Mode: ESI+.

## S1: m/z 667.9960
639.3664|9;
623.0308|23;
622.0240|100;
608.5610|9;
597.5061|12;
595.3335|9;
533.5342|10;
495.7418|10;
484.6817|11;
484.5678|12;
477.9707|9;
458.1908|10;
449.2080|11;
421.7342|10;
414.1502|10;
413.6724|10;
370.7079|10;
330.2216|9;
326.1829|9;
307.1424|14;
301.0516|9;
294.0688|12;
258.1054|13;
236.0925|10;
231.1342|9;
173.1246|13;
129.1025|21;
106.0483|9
Fragments with one fitting formula: 106.0483 C3H8NO3+. Retention time: 202 s.

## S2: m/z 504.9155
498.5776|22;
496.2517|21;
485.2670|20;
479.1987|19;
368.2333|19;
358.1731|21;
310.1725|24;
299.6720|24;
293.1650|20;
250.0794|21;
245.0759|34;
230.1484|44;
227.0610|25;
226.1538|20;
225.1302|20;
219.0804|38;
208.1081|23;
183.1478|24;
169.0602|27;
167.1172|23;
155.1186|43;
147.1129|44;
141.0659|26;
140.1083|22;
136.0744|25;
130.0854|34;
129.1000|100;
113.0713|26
Fragments with one fitting formula: 155.1186 C8H15N2O+, 113.0713 C5H9N2O+. Retention time: 215 s.

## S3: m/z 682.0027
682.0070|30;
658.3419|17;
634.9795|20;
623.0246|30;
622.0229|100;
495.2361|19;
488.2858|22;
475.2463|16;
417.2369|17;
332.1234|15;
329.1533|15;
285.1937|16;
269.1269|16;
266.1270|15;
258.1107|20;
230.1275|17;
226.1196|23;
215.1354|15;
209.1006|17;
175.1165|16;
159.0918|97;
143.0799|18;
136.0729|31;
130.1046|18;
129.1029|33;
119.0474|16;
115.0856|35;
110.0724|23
Fragments with one fitting formula: 129.1029 C6H13N2O+, 115.0856 C5H11N2O+. Retention time: 228 s.

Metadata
Source: Homo sapiens
Mass spectrometer: maXis
Method: aqueous extract, maXis
Material: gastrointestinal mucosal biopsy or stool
Project: Human dataset
